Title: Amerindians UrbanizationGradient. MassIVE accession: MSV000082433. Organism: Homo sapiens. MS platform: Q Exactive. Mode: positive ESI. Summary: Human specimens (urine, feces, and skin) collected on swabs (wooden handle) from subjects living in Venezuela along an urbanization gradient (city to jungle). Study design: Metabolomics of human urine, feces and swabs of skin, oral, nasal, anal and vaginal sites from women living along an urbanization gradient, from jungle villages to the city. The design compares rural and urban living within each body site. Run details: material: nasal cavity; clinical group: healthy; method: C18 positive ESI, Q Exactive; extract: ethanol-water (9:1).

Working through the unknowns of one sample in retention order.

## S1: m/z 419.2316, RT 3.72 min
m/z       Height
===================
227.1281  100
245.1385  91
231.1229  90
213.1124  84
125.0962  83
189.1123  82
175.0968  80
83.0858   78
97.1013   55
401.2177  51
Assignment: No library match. Ranked ion formulas (unconfirmed): C18H35N4O5S+ (score 0.12, explains 91%). By mass alone: 97.1013 C7H13+, 83.0858 C6H11+.

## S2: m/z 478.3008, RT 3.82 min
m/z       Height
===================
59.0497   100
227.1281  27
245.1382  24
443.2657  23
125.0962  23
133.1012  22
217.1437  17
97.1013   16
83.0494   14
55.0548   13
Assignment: Ion C23H44NO9+, likely [M+NH4]+ of C23H40O9; structure open. (p = 0.76).
Peak formulas, by exact mass: 55.0548 = C4H7+; 59.0497 = C3H7O+; 83.0494 = C5H7O+; 97.1013 = C7H13+; 217.1437 = C11H21O4+; 227.1281 = C12H19O4+; 245.1382 = C12H21O5+; 443.2657 = C23H39O8+ loss of H2O + NH3

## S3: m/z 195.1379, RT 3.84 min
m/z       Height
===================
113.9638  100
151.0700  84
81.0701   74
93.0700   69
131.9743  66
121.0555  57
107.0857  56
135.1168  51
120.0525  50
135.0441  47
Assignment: Ion C12H19O2+, likely [M+H]+ of C12H18O2; structure open. (p = 0.73).
Peak formulas, by exact mass: 81.0701 = C6H9+; 93.0700 = C7H9+; 107.0857 = C8H11+ loss of C4H8O2; 135.1168 = C10H15+ loss of C2H4O2

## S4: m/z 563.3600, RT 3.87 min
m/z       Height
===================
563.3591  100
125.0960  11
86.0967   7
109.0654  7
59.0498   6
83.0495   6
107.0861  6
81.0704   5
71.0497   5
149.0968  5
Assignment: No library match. No confident formula. By mass alone: 149.0968 C10H13O+, 109.0654 C7H9O+, 107.0861 C8H11+, 86.0967 C5H12N+, 83.0495 C5H7O+, 81.0704 C6H9+, 71.0497 C4H7O+, 59.0498 C3H7O+. Often a marker: 86.0967 (leucine or isoleucine immonium); isomers are possible.

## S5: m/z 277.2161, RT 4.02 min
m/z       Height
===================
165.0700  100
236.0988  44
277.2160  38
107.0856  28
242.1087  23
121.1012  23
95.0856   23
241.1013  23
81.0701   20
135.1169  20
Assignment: The ion is C18H29O2+. (p = 0.98).
Peak formulas, by exact mass: 81.0701 = C6H9+; 95.0856 = C7H11+; 107.0856 = C8H11+; 135.1169 = C10H15+; 277.2160 = precursor

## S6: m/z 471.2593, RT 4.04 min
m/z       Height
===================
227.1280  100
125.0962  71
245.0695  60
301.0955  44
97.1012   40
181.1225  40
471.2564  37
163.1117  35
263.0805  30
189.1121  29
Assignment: Ion C24H39O9+, likely [M+H]+ of C24H38O9; structure open. (p = 0.76).
Peak formulas, by exact mass: 97.1012 = C7H13+; 163.1117 = C11H15O+; 181.1225 = C11H17O2+; 189.1121 = C9H17O4+; 227.1280 = C12H19O4+; 471.2564 = precursor

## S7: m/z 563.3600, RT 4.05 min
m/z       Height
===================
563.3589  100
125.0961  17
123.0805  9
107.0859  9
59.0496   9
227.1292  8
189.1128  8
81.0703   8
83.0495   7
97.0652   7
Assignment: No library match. No confident formula. By mass alone: 107.0859 C8H11+, 97.0652 C6H9O+, 83.0495 C5H7O+, 81.0703 C6H9+, 59.0496 C3H7O+.

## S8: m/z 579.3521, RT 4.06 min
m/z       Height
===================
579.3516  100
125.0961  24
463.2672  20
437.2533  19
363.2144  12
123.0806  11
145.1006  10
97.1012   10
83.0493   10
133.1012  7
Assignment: Ion formula probably C32H51O9+. Another ion of the same compound would help confirm this. (p = 0.63).
Peak formulas, by exact mass: 83.0493 = C5H7O+; 97.1012 = C7H13+; 145.1006 = C11H13+; 437.2533 = C24H37O7+; 463.2672 = C26H39O7+; 579.3516 = precursor

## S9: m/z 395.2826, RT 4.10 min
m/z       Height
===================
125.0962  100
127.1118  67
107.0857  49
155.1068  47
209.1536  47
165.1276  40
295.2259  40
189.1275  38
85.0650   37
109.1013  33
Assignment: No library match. Ranked ion formulas (unconfirmed): C20H43O5S+ (score 0.15, explains 91%); C22H40N2O2P+ (score 0.08, explains 91%). By mass alone: 109.1013 C8H13+, 107.0857 C8H11+.

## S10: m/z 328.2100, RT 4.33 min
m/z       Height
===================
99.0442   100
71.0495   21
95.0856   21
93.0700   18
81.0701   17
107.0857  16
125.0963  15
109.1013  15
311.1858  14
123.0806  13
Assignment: Ion formula probably C17H30NO5+. A better scan would help confirm this. (p = 0.75).
Peak formulas, by exact mass: 71.0495 = C4H7O+; 81.0701 = C6H9+; 93.0700 = C7H9+; 95.0856 = C7H11+; 99.0442 = C5H7O2+; 107.0857 = C8H11+; 109.1013 = C8H13+; 311.1858 = C17H27O5+ loss of NH3

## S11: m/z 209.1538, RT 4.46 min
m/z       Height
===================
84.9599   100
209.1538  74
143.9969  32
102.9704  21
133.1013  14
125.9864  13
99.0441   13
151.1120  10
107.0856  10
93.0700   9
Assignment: The ion is C13H21O2+. A better scan would help confirm this. Much of the strong signal is not assigned to this ion.

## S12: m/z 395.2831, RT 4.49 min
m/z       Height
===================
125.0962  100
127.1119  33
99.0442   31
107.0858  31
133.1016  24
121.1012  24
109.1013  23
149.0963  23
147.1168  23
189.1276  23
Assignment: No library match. Ranked ion formulas (unconfirmed): C20H43O5S+ (score 0.09, explains 96%). By mass alone: 147.1168 C11H15+, 109.1013 C8H13+, 107.0858 C8H11+.

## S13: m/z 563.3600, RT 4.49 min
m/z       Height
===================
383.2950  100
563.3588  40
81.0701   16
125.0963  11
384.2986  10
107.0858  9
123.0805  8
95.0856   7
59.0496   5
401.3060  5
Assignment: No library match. Ranked ion formulas (unconfirmed): C32H51O8+ (score 0.22, explains 94%). Mass differences fit C6H12O6 to 383.2950. By mass alone: 107.0858 C8H11+, 95.0856 C7H11+, 81.0701 C6H9+, 59.0496 C3H7O+.

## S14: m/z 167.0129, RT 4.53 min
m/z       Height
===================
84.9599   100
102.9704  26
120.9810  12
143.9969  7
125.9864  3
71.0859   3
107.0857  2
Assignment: Reads as inorganic or metal-containing ion. (p = 0.80)

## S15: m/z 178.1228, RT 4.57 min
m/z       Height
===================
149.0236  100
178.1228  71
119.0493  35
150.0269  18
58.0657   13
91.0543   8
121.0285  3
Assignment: Ion C11H16NO+, likely [M]+ of C11H16NO; structure open.

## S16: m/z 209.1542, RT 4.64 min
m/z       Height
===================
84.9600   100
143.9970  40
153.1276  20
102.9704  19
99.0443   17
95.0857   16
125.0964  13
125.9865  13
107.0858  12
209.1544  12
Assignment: Ion C13H21O2+, likely [M+H]+ of C13H20O2; structure open. Much of the strong signal is not assigned to this ion.

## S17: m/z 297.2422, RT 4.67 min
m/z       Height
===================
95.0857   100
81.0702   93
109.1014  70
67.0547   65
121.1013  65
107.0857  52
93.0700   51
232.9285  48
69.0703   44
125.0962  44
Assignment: A weak lead: FA 18:1;O2, C18H34O4, [M+H-H2O]+. (p = 0.53).
Peak formulas, by exact mass: 67.0547 = C5H7+; 69.0703 = C5H9+; 81.0702 = C6H9+; 93.0700 = C7H9+; 95.0857 = C7H11+; 107.0857 = C8H11+; 109.1014 = C8H13+

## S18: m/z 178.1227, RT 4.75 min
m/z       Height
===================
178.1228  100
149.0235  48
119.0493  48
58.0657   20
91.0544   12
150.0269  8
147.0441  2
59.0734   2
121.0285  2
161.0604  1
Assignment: Ion C11H16NO+, likely [M]+ of C11H16NO; structure open. (p = 0.90).
Peak formulas, by exact mass: 58.0657 = C3H8N+; 91.0544 = C7H7+ loss of C4H9NO; 119.0493 = C8H7O+ loss of C3H9N; 178.1228 = precursor
Possible structures for C11H16NO [M]+ (probability): (2-formylphenyl)methyl-trimethylazanium, C[N+](C)(C)Cc1ccccc1C=O 30%; (3-formylphenyl)methyl-trimethylazanium, C[N+](C)(C)Cc1cccc(C=O)c1 25%; trimethyl(phenacyl)azanium, C[N+](C)(C)CC(=O)c1ccccc1 9%; something else 36%

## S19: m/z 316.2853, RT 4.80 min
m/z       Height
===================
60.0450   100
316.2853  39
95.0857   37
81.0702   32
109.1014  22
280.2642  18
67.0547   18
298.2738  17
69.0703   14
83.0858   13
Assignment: Ion C18H38NO3+, likely [M+H]+ of C18H37NO3; structure open. (p = 0.79).
Peak formulas, by exact mass: 60.0450 = C2H6NO+; 67.0547 = C5H7+; 69.0703 = C5H9+; 81.0702 = C6H9+; 83.0858 = C6H11+; 95.0857 = C7H11+; 109.1014 = C8H13+; 280.2642 = C18H34NO+ loss of 2 H2O; 298.2738 = C18H36NO2+ loss of H2O; 316.2853 = precursor

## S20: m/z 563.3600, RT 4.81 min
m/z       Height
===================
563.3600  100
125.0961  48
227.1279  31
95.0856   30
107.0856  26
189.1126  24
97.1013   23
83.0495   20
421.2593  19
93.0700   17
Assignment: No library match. No confident formula. By mass alone: 107.0856 C8H11+, 97.1013 C7H13+, 95.0856 C7H11+, 93.0700 C7H9+.

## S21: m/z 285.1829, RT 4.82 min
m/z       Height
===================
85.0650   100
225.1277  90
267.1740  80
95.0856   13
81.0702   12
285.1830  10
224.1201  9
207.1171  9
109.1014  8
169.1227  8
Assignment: Ion formula probably C19H25O2+. (p = 0.79).
Peak formulas, by exact mass: 81.0702 = C6H9+; 85.0650 = C5H9O+; 95.0856 = C7H11+; 109.1014 = C8H13+; 169.1227 = C10H17O2+; 207.1171 = C16H15+ loss of C3H10O2; 225.1277 = C16H17O+ loss of C3H8O; 267.1740 = C19H23O+ loss of H2O; 285.1830 = precursor

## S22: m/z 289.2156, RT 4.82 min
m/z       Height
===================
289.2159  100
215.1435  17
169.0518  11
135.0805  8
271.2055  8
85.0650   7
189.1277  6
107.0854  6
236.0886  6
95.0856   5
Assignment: Ion formula probably C19H29O2+. (p = 0.80).
Peak formulas, by exact mass: 85.0650 = C5H9O+; 95.0856 = C7H11+; 107.0854 = C8H11+; 135.0805 = C9H11O+; 189.1277 = C13H17O+; 215.1435 = C15H19O+ loss of C4H10O; 271.2055 = C19H27O+ loss of H2O; 289.2159 = precursor

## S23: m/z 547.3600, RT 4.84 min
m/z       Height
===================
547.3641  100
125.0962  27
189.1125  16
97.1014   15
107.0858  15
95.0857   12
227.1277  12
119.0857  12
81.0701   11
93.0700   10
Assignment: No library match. Ranked ion formulas (unconfirmed): C32H51O7+ (score 0.25, explains 100%); C27H51N2O9+ (score 0.09, explains 100%). By mass alone: 119.0857 C9H11+, 107.0858 C8H11+, 97.1014 C7H13+, 95.0857 C7H11+, 93.0700 C7H9+, 81.0701 C6H9+.

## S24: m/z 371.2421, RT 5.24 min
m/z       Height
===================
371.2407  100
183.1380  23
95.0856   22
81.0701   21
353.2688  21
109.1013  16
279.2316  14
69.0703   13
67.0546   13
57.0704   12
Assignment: Ion formula probably C20H35O6+. A better scan would help confirm this. (p = 0.82).
Peak formulas, by exact mass: 57.0704 = C4H9+; 67.0546 = C5H7+; 69.0703 = C5H9+; 81.0701 = C6H9+; 95.0856 = C7H11+; 109.1013 = C8H13+; 183.1380 = C11H19O2+; 279.2316 = C18H31O2+ loss of C2H4O4; 371.2407 = precursor

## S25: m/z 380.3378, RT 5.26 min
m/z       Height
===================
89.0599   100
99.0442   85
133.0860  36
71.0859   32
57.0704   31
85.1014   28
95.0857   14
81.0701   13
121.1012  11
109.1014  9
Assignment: Ion C20H46NO5+, likely [M+NH4]+ of C20H42O5; structure open. A better scan would help confirm this. (p = 0.79).
Peak formulas, by exact mass: 57.0704 = C4H9+; 71.0859 = C5H11+; 81.0701 = C6H9+; 85.1014 = C6H13+; 95.0857 = C7H11+; 99.0442 = C5H7O2+; 109.1014 = C8H13+

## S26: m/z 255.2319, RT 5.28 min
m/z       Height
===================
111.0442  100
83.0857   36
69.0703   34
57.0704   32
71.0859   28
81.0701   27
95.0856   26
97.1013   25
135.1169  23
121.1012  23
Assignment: The ion is C16H31O2+. Likely class: Fatty Acyls. (p = 1.00).
Peak formulas, by exact mass: 57.0704 = C4H9+; 69.0703 = C5H9+; 71.0859 = C5H11+; 81.0701 = C6H9+; 83.0857 = C6H11+; 95.0856 = C7H11+; 97.1013 = C7H13+; 135.1169 = C10H15+

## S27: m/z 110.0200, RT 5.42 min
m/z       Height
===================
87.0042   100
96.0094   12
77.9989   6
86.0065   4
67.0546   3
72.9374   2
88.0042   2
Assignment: Probably not a sample metabolite as such: magnesium adduct ion, MgC2H4N3O+. A better scan would help confirm this. (p = 0.90)

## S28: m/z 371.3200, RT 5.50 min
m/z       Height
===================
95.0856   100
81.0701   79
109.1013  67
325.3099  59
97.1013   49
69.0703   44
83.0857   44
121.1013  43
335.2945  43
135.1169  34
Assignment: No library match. No confident formula. By mass alone: 135.1169 C10H15+, 109.1013 C8H13+, 97.1013 C7H13+, 95.0856 C7H11+, 83.0857 C6H11+, 81.0701 C6H9+, 69.0703 C5H9+.

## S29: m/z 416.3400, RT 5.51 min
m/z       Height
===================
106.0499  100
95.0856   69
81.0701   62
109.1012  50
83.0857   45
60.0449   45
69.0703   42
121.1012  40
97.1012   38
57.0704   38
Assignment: Ion C23H46NO5+, likely [M+H]+ of C23H45NO5; structure open. A better scan would help confirm this. (p = 0.80).
Peak formulas, by exact mass: 57.0704 = C4H9+; 60.0449 = C2H6NO+; 69.0703 = C5H9+; 81.0701 = C6H9+; 83.0857 = C6H11+; 95.0856 = C7H11+; 97.1012 = C7H13+; 106.0499 = C3H8NO3+; 109.1012 = C8H13+

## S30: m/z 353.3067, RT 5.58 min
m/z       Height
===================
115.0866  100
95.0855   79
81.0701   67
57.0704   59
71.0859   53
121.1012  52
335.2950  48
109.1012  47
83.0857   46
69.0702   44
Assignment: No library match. No confident formula. By mass alone: 115.0866 C5H11N2O+, 109.1012 C8H13+, 95.0855 C7H11+, 83.0857 C6H11+, 81.0701 C6H9+, 71.0859 C5H11+, 69.0702 C5H9+, 57.0704 C4H9+.
